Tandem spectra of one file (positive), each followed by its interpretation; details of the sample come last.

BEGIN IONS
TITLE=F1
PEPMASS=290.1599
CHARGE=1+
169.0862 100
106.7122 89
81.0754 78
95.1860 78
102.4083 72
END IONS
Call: Composition C13H24NO6+; not identified further. A better scan would help confirm this. Much of the strong signal is not assigned to this ion. tR 15.0 min. CE 30.

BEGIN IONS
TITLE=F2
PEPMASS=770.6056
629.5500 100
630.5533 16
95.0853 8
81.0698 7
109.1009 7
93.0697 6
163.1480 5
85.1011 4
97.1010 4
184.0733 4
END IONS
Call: Ion formula probably C44H85NO7P+. A better scan would help confirm this. The spectrum may be mixed. tR 15.0 min. CE 30.
Peaks:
- 81.0698 = C6H9+
- 85.1011 = C6H13+
- 93.0697 = C7H9+
- 95.0853 = C7H11+
- 97.1010 = C7H13+
- 109.1009 = C8H13+
- 163.1480 = C12H19+
- 184.0733 = C5H15NO4P+
- 629.5500 = C41H73O4+

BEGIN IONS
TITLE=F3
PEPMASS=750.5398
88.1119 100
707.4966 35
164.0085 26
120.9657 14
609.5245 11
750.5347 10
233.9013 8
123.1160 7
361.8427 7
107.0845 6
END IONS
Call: Likely the lipid PE O-36:3 (C41H78NO7P, [M+Na]+). tR 15.0 min. CE 30.
Peaks:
- 88.1119 = C5H14N+
- 107.0845 = C8H11+
- 123.1160 = C9H15+
- 164.0085 = C2H8NNaO4P+
- 707.4966 = C39H73NaO7P+ loss of C2H5N
- 750.5347 = C41H78NNaO7P+ (precursor)

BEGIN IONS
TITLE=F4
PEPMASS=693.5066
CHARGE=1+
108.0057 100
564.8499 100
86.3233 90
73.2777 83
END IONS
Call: Ion formula probably C39H74KO7+. This ion alone may not settle the call. Much of the strong signal is not assigned to this ion. tR 15.0 min. CE 30.

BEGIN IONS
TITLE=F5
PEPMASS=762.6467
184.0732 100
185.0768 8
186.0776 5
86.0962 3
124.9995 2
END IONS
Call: A weak lead: SM 37:1;O2, C42H85N2O6P, [M+NH4]+. A better scan would help confirm this. The spectrum may be mixed. tR 15.1 min. CE 30.
Peaks:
- 184.0732 = C5H15NO4P+

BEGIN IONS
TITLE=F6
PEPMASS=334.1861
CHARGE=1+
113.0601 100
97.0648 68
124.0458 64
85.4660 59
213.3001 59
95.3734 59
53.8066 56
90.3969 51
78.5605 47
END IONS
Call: Ion formula probably C15H28NO7+. Much of the strong signal is not assigned to this ion. tR 15.1 min. CE 30.

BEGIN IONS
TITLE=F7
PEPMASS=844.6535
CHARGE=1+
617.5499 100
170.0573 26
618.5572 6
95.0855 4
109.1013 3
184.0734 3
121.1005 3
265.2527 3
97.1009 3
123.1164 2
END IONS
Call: Ion formula probably C46H91N3O8P+. This ion alone may not settle the call. tR 15.1 min. CE 30.
Peaks:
- 170.0573 = C4H13NO4P+
- 617.5499 = C40H73O4+

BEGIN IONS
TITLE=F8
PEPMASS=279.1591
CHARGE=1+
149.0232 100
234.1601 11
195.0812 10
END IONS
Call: C16H23O4+; most likely C16H22O4 as [M+H]+. No structure assigned. Likely class: Benzene and substituted derivatives. tR 15.1 min. CE 30.
Peaks:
- 149.0232 = C8H5O3+
- 234.1601 = C15H22O2+•
Possible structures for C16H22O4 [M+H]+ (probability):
- Dibutyl phthalate, CCCCOC(=O)c1ccccc1C(=O)OCCCC: 34%
- Diisobutyl phthalate, CC(C)COC(=O)c1ccccc1C(=O)OCC(C)C: 3%
- Octyl hydrogen phthalate, CCCCCCCCOC(=O)c1ccccc1C(=O)O: 3%
- none of these: 60%

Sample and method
Sample origin: Caenorhabditis elegans
Instrument: Thermo Orbitrap ID-X Tribrid
Sample metadata: genotype: wild type; method: positive mode lipidomics, C18; material: whole worms (day 1 adults); time: day 1 adult; medium: NGM plates with OP50, 51 mM NaCl; chromatography: Reversed phase; Thermo Accucore Vanquish C18+ UHPLC (100 x 2.1mm, 1.5um)
Dataset: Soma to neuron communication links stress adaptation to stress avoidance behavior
